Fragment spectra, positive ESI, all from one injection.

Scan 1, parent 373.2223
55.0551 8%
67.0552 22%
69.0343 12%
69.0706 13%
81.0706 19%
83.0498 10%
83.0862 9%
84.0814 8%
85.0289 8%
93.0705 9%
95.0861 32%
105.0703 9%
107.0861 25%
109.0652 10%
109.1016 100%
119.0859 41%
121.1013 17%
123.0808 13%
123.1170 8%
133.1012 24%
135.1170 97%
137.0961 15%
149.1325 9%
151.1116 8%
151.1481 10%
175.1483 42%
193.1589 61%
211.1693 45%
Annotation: Mass differences fit C6H10O5 to 211.1693, C6H12O6 to 193.1589. Ion C19H33O7+, likely [M+H]+ of C19H32O7; structure open. Class: Fatty Acyls. (p = 0.96). CE 27.5.
Chance of each structure for C19H32O7 [M+H]+: CC1=CC(=O)CC(C)(C)C1CCC(C)OC1OC(CO)C(O)C(O)C1O (12%); something else (88%)

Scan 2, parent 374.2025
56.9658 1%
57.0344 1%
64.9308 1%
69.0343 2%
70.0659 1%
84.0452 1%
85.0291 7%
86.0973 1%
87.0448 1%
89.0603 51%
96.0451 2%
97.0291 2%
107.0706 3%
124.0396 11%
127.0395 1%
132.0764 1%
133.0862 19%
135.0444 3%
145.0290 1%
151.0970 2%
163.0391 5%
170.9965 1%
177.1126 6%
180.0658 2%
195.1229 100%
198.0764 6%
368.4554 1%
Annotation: [M+NH4]+ of C14H28O10; a weak lead is OCCOCCOCCOCCOC1OC(CO)C(O)C(O)C1O or something close to it. Class: Organooxygen compounds. (p = 0.68). CE 27.5.
Chance of each structure for C14H28O10 [M+NH4]+: OCCOCCOCCOCCOC1OC(CO)C(O)C(O)C1O (68%); something else (32%)

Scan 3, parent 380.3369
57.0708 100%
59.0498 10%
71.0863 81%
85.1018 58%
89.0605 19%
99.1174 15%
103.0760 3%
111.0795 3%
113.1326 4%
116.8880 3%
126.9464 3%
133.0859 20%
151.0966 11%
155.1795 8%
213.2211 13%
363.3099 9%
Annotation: [M+NH4]+ of C20H42O5; a weak lead is 3,6,9,12-Tetraoxatetracosan-1-ol, CCCCCCCCCCCCOCCOCCOCCOCCO or something close to it. Class: Organooxygen compounds. (p = 0.53). CE 27.5.
Chance of each structure for C20H42O5 [M+NH4]+: 3,6,9,12-Tetraoxatetracosan-1-ol, CCCCCCCCCCCCOCCOCCOCCOCCO (53%); 2-[2-[2-[2-(3-methylundecoxy)ethoxy]ethoxy]ethoxy]ethanol, CCCCCCCCC(C)CCOCCOCCOCCOCCO (12%); 2-[2-[2-[2-(4-methylundecoxy)ethoxy]ethoxy]ethoxy]ethanol, CCCCCCCC(C)CCCOCCOCCOCCOCCO (3%); something else (32%)

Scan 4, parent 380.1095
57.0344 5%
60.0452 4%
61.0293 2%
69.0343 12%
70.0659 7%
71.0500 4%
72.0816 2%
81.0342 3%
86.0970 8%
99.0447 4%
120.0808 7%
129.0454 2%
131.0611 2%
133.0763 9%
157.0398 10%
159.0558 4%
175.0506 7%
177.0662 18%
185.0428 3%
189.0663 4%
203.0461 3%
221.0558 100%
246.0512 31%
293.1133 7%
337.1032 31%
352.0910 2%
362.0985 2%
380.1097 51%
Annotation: Mass differences fit HNCO to 337.1032. Low-mass fragments fit 133.0763 C8H9N2+, 120.0808 C8H10N+, 86.0970 C5H12N+. Candidate ion formulas, none certain: C16H18N3O8+ (score 0.35, explains 75%). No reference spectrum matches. CE 27.5.

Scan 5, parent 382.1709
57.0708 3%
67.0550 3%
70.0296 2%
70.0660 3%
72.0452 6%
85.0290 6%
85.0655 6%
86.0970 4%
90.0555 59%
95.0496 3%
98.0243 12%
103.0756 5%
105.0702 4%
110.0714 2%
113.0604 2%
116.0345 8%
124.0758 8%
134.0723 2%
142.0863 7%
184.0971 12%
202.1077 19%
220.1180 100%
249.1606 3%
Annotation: Mass differences fit C6H10O5 to 220.1180, C6H12O6 to 202.1077. [M+H]+ of C15H27NO10; a weak lead is CC(C)(COC1OC(CO)C(O)C(O)C1O)C(O)C(=O)NCCC(=O)O or something close to it. Class: Fatty Acyls. (p = 0.67). CE 27.5.
Chance of each structure for C15H27NO10 [M+H]+: CC(C)(COC1OC(CO)C(O)C(O)C1O)C(O)C(=O)NCCC(=O)O (23%); something else (77%)

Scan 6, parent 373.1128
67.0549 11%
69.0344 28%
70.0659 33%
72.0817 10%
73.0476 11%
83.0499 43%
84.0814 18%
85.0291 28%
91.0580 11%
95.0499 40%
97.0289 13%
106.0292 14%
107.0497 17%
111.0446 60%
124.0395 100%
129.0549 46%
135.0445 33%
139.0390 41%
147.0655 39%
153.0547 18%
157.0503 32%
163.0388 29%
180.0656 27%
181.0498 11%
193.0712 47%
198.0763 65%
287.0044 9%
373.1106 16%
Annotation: Low-mass fragments fit 153.0547 C8H9O3+, 147.0655 C6H11O4+, 139.0390 C7H7O3+, 129.0549 C6H9O3+, 124.0395 C6H6NO2+, 111.0446 C6H7O2+, 107.0497 C7H7O+, 97.0289 C5H5O2+. No formula scored well. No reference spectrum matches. CE 27.5.

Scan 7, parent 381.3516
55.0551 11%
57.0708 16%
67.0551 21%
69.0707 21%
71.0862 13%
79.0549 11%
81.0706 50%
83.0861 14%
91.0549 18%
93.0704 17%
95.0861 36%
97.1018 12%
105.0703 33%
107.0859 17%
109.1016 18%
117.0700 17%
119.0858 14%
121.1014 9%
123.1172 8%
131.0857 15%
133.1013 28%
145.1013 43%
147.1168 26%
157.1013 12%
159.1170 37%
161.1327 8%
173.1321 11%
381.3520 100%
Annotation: Ion C28H45+, likely [M+H-2H2O]+ of C28H48O2; structure open. Class: Steroids and steroid derivatives. (p = 0.83). CE 27.5.
Chance of each structure for C28H48O2 [M+H-2H2O]+: CC(C)C(C)CCC(C)C1CCC2C3C(O)C=C4CC(O)CCC4(C)C3CCC12C (10%); something else (90%)

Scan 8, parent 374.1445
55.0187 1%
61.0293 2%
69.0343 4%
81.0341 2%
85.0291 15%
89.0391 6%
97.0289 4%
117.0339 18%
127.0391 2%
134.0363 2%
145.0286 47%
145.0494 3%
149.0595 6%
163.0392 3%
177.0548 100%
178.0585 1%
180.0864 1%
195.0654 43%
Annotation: [M+NH4]+ of C16H20O9; a weak lead is COc1cc(C=CC(=O)O)ccc1OC1OC(CO)C(O)C(O)C1O or something close to it. Class: Organooxygen compounds. (p = 0.61). CE 27.5.
Chance of each structure for C16H20O9 [M+NH4]+: COc1cc(C=CC(=O)O)ccc1OC1OC(CO)C(O)C(O)C1O (61%); Feruloyl Hexoside, COc1cc(C=CC(=O)OC2OC(CO)C(O)C(O)C2O)ccc1O (12%); something else (27%)

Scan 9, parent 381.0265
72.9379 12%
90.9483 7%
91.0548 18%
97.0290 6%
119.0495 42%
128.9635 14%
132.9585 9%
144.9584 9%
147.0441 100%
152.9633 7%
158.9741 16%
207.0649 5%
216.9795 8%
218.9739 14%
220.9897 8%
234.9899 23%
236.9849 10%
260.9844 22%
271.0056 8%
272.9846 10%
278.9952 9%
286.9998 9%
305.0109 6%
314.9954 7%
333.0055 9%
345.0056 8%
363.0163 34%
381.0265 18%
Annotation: Likely metal adduct ion. (p = 0.57). CE 27.5.

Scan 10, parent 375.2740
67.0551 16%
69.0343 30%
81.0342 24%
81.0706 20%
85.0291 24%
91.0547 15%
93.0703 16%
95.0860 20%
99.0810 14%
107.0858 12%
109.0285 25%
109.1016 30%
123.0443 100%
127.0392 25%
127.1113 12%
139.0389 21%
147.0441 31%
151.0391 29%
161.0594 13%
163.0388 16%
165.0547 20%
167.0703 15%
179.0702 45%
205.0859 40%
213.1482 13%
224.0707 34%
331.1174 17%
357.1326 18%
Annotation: Low-mass fragments fit 139.0389 C7H7O3+, 127.0392 C6H7O3+, 123.0443 C7H7O2+, 109.1016 C8H13+, 109.0285 C6H5O2+, 95.0860 C7H11+, 93.0703 C7H9+, 91.0547 C7H7+. No formula scored well. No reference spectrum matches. CE 27.5.

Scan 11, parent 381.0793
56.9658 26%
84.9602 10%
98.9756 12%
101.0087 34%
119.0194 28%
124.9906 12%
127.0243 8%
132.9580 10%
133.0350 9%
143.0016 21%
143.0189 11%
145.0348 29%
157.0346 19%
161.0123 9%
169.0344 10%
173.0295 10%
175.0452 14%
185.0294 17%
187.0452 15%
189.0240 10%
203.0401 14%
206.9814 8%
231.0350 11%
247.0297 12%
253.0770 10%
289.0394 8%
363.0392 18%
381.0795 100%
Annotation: No formula scored well. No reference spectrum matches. CE 27.5.

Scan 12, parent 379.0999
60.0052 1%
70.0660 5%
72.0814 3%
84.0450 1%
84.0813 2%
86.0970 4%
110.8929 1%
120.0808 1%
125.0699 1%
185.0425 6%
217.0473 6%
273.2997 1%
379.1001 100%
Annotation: Mass differences fit C6H10O5 to 217.0473. Low-mass fragments fit 120.0808 C8H10N+, 86.0970 C5H12N+, 84.0813 C5H10N+, 84.0450 C4H6NO+. No formula scored well. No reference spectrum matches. CE 27.5.

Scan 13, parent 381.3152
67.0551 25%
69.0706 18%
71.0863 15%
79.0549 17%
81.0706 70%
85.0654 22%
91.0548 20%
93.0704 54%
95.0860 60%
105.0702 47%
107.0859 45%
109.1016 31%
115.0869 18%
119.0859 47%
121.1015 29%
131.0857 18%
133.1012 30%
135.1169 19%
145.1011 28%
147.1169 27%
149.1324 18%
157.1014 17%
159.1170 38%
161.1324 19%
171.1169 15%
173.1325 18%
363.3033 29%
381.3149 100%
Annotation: Low-mass fragments fit 159.1170 C12H15+, 133.1012 C10H13+, 119.0859 C9H11+, 109.1016 C8H13+, 107.0859 C8H11+, 105.0702 C8H9+, 95.0860 C7H11+, 93.0704 C7H9+. No formula scored well. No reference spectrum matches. CE 27.5.

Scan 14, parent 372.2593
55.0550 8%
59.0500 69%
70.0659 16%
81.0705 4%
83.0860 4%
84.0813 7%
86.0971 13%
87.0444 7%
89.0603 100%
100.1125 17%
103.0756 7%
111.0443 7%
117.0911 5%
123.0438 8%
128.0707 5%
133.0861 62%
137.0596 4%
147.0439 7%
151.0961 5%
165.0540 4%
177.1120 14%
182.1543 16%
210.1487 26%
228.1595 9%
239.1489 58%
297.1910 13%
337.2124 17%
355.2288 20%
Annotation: Low-mass fragments fit 133.0861 C6H13O3+, 123.0438 C7H7O2+, 111.0443 C6H7O2+, 103.0756 C5H11O2+, 100.1125 C6H14N+, 89.0603 C4H9O2+, 87.0444 C4H7O2+, 84.0813 C5H10N+. No formula scored well. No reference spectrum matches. CE 27.5.

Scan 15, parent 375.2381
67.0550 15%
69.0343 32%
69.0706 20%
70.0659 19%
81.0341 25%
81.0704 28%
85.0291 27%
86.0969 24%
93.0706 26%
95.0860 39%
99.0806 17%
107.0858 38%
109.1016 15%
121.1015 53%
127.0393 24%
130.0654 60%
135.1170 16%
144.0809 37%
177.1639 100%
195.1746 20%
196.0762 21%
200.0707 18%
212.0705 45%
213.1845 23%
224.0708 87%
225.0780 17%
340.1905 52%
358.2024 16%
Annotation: Mass differences fit C6H10O5 to 213.1845, C6H12O6 to 195.1746. Low-mass fragments fit 144.0809 C10H10N+, 130.0654 C9H8N+, 127.0393 C6H7O3+, 121.1015 C9H13+, 107.0858 C8H11+, 95.0860 C7H11+, 86.0969 C5H12N+, 81.0704 C6H9+. No formula scored well. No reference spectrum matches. CE 27.5.

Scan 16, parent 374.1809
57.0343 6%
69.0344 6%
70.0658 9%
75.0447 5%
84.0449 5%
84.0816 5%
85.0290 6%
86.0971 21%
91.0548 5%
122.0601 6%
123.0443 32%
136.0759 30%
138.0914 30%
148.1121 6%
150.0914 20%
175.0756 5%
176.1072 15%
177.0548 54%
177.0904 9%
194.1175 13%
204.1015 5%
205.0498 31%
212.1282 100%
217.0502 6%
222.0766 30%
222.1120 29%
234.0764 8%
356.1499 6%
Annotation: Mass differences fit C6H10O5 to 212.1282, C6H12O6 to 194.1175. Low-mass fragments fit 150.0914 C9H12NO+, 148.1121 C10H14N+, 138.0914 C8H12NO+, 136.0759 C8H10NO+, 123.0443 C7H7O2+, 122.0601 C7H8NO+, 91.0548 C7H7+, 85.0290 C4H5O2+. Candidate ion formulas, none certain: C17H28NO8+ (score 0.57, explains 67%). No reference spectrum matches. CE 27.5.

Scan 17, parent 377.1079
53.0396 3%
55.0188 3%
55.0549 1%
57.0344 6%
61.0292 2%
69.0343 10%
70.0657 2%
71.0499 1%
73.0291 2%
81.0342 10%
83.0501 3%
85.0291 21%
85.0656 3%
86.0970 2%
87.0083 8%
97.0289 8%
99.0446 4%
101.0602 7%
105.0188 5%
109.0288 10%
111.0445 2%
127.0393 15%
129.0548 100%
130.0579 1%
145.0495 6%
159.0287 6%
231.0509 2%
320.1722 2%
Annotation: [M+H]+ of C15H20O11; a weak lead is Furaneol 4-(6-malonylglucoside), CC1=C(OC2OC(COC(=O)CC(=O)O)C(O)C(O)C2O)C(=O)C(C)O1 or something close to it. (p = 0.53). CE 27.5.
Chance of each structure for C15H20O11 [M+H]+: Furaneol 4-(6-malonylglucoside), CC1=C(OC2OC(COC(=O)CC(=O)O)C(O)C(O)C2O)C(=O)C(C)O1 (53%); CC1=C(OC2OC(COC(=O)CC(=O)O)C(O)C(O)C2O)OC(C)C1=O (5%); something else (42%)

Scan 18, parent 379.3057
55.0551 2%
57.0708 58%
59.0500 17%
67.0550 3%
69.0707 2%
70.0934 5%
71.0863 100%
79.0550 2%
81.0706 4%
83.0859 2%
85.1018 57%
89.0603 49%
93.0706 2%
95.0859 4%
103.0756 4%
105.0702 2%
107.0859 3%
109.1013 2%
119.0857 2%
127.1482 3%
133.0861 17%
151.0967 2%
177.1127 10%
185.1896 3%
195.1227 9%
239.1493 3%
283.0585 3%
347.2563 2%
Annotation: [M+H]+ of C20H42O6; a weak lead is 2-[2-[2-[2-(2-decoxyethoxy)ethoxy]ethoxy]ethoxy]ethanol, CCCCCCCCCCOCCOCCOCCOCCOCCO or something close to it. Class: Organooxygen compounds. (p = 0.59). CE 27.5.
Chance of each structure for C20H42O6 [M+H]+: 2-[2-[2-[2-(2-decoxyethoxy)ethoxy]ethoxy]ethoxy]ethanol, CCCCCCCCCCOCCOCCOCCOCCOCCO (59%); CCCCCCC(C)CCOCCOCCOCCOCCOCCO (3%); something else (38%)

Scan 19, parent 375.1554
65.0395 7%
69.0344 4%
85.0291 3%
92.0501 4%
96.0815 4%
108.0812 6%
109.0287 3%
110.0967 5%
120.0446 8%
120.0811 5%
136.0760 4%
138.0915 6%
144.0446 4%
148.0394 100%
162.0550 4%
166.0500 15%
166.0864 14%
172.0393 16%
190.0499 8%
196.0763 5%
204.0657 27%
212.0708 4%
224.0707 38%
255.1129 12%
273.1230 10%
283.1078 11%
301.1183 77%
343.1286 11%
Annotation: Mass differences fit CH4O to 343.1286. Ion C19H23N2O6+, likely [M+H]+ of C19H22N2O6; structure open. (p = 0.83). CE 27.5.

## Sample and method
Source given for the study: Tamarindus indica
MS platform: Q Exactive
Title: Reference metabolome of Tamarindus indica, several tissues, redundant spectra removed
